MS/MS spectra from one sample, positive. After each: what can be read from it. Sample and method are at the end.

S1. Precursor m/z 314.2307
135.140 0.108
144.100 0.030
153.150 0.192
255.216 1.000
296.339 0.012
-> Ion formula probably C17H32NO4+. A better scan would help confirm this. Much of the strong signal is not assigned to this ion. RT = 10.7 min

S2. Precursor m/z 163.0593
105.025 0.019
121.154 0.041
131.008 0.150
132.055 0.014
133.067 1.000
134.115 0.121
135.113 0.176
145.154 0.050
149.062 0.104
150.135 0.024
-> Ion formula probably C6H11O5+. A better scan would help confirm this. Much of the strong signal is not assigned to this ion. RT = 10.6 min

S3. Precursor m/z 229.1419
111.075 0.070
129.080 0.318
141.175 0.047
147.030 0.431
187.139 0.042
193.097 0.097
197.100 0.057
201.123 0.038
211.132 1.000 = C12H19O3+ loss of H2O
212.183 0.044
-> Ion formula probably C12H21O4+. A better scan would help confirm this. Estimated probability 0.81. RT = 10.6 min

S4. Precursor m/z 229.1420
101.076 0.030
129.112 0.345
147.039 0.464
183.186 0.043
187.129 0.056
193.133 0.108
197.157 0.061
201.052 0.048
211.131 1.000 = C12H19O3+ loss of H2O
212.191 0.033
-> Ion formula probably C12H21O4+. A better scan would help confirm this. Estimated probability 0.87. RT = 10.6 min

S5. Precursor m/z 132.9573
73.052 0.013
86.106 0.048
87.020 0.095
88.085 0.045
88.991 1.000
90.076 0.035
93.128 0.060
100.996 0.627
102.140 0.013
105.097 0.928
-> Likely inorganic or metal-containing ion. A better scan would help confirm this. Estimated probability 0.60. RT = 10.7 min

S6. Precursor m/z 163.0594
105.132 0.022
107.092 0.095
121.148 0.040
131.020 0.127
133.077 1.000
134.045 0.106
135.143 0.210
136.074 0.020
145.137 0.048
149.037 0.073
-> Ion formula probably C6H11O5+. A better scan would help confirm this. Much of the strong signal is not assigned to this ion. RT = 10.6 min

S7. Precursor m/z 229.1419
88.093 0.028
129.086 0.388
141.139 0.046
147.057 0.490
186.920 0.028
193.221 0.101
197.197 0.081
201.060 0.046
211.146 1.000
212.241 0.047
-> Ion formula probably C12H21O4+. A better scan would help confirm this. Much of the strong signal is not assigned to this ion. RT = 10.6 min

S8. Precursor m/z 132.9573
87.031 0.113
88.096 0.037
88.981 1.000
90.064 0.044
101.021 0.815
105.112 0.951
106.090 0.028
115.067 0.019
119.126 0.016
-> Likely inorganic or metal-containing ion. A better scan would help confirm this. Estimated probability 0.53. RT = 10.6 min

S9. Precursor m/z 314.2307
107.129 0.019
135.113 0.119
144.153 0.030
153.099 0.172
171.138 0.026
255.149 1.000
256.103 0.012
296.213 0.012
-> Ion formula probably C17H32NO4+. A better scan would help confirm this. Much of the strong signal is not assigned to this ion. RT = 10.6 min

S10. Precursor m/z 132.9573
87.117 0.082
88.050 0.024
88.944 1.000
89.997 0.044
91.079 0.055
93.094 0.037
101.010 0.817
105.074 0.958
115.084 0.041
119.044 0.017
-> Likely inorganic or metal-containing ion. A better scan would help confirm this. Estimated probability 0.69. RT = 10.6 min

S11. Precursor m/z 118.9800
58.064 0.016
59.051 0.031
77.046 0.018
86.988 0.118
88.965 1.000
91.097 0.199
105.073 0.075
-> Likely inorganic or metal-containing ion. A better scan would help confirm this. Estimated probability 0.78. RT = 10.6 min

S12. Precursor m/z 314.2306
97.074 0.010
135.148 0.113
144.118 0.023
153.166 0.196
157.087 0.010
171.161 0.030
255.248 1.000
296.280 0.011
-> Ion formula probably C17H32NO4+. A better scan would help confirm this. Much of the strong signal is not assigned to this ion. RT = 10.7 min

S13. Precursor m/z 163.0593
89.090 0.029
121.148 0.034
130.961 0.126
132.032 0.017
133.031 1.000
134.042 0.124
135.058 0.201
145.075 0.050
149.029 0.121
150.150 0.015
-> Ion formula probably C6H11O5+. A better scan would help confirm this. Much of the strong signal is not assigned to this ion. RT = 10.6 min

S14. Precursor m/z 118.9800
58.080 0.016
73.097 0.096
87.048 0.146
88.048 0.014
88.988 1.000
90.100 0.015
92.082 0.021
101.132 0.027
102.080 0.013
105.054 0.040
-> Likely inorganic or metal-containing ion. A better scan would help confirm this. Estimated probability 0.78. RT = 10.6 min

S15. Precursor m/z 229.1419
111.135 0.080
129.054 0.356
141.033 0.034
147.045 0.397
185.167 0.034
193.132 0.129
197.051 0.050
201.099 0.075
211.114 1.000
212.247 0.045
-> Ion formula probably C12H21O4+. A better scan would help confirm this. Much of the strong signal is not assigned to this ion. RT = 10.6 min

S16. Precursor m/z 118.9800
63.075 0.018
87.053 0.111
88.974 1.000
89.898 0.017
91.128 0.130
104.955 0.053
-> Likely inorganic or metal-containing ion. A better scan would help confirm this. Estimated probability 0.78. RT = 10.7 min

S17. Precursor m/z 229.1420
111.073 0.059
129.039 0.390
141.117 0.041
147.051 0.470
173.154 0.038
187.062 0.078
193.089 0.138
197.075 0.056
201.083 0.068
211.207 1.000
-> Ion formula probably C12H21O4+. A better scan would help confirm this. Much of the strong signal is not assigned to this ion. RT = 10.7 min

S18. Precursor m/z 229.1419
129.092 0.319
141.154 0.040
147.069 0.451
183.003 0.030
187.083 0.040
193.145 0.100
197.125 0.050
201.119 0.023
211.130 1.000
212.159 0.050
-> Ion formula probably C12H21O4+. A better scan would help confirm this. RT = 10.6 min

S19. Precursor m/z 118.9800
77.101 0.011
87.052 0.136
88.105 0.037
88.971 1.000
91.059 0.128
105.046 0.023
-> Likely inorganic or metal-containing ion. A better scan would help confirm this. Estimated probability 0.78. RT = 10.7 min

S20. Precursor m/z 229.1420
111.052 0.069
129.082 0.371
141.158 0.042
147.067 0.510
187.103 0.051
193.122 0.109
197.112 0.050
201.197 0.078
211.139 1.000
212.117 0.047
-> Composition C12H21O4+; not identified further. A better scan would help confirm this. Much of the strong signal is not assigned to this ion. RT = 10.7 min

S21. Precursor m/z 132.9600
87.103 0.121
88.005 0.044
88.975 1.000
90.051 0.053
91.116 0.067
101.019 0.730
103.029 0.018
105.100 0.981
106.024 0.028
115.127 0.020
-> Likely inorganic or metal-containing ion. A better scan would help confirm this. Estimated probability 0.78. RT = 10.7 min

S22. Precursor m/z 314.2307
135.127 0.112
144.108 0.026
153.112 0.180
171.207 0.023
255.230 1.000 = C16H31O2+ loss of CHNO2
296.207 0.010
-> Ion formula probably C17H32NO4+. A better scan would help confirm this. Estimated probability 0.63. RT = 10.7 min

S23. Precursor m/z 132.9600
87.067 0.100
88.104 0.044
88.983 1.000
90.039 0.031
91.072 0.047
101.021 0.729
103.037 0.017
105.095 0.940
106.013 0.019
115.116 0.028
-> Likely inorganic or metal-containing ion. A better scan would help confirm this. Estimated probability 0.78. RT = 10.7 min

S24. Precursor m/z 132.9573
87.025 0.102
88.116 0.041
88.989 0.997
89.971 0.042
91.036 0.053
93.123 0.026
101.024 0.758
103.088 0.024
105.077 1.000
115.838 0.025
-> Likely inorganic or metal-containing ion. A better scan would help confirm this. Estimated probability 0.70. RT = 10.6 min

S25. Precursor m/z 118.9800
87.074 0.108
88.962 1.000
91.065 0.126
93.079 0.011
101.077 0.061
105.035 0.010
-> Likely inorganic or metal-containing ion. A better scan would help confirm this. Estimated probability 0.78. RT = 10.6 min

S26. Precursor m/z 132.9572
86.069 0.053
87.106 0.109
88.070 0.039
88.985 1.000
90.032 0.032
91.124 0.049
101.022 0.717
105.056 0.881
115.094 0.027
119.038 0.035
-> Likely inorganic or metal-containing ion. A better scan would help confirm this. Estimated probability 0.58. RT = 10.6 min

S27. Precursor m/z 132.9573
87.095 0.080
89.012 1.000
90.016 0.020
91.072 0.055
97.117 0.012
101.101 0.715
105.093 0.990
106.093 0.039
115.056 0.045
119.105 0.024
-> Likely inorganic or metal-containing ion. A better scan would help confirm this. Estimated probability 0.66. RT = 10.6 min

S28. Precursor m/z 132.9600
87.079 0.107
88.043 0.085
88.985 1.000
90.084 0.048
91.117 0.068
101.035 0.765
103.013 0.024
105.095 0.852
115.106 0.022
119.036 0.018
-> Likely inorganic or metal-containing ion. A better scan would help confirm this. Estimated probability 0.78. RT = 10.6 min

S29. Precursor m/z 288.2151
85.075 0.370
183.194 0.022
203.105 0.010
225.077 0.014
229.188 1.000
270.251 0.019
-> Composition C15H30NO4+; not identified further. A better scan would help confirm this. Much of the strong signal is not assigned to this ion. RT = 10.6 min

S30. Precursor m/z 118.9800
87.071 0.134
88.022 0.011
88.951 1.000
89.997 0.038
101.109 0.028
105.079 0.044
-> Likely inorganic or metal-containing ion. A better scan would help confirm this. Estimated probability 0.78. RT = 10.6 min

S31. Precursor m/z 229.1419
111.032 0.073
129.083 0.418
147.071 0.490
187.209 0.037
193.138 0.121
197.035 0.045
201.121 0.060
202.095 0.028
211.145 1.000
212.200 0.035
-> Ion formula probably C12H21O4+. A better scan would help confirm this. Much of the strong signal is not assigned to this ion. RT = 10.6 min

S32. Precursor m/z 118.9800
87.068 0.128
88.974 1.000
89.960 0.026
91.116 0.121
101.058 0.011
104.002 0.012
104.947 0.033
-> Likely inorganic or metal-containing ion. A better scan would help confirm this. Estimated probability 0.78. RT = 10.6 min

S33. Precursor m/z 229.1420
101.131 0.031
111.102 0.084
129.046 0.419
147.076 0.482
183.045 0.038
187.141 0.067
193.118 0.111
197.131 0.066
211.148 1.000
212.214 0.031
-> Ion formula probably C12H21O4+. A better scan would help confirm this. Much of the strong signal is not assigned to this ion. RT = 10.7 min

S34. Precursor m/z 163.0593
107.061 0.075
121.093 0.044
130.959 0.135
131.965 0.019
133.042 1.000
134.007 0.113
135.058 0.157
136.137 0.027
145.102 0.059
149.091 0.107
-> Ion formula probably C6H11O5+. A better scan would help confirm this. Much of the strong signal is not assigned to this ion. RT = 10.6 min

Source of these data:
Sample origin: Homo sapiens
Mass spectrometer: LTQ Orbitrap Velos (Thermo Scientific)
Preparation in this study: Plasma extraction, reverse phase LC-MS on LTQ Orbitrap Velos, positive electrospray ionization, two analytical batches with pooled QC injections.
Material: maternal plasma
Title: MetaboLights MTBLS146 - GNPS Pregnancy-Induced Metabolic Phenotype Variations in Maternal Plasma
Tags: Homo sapiens
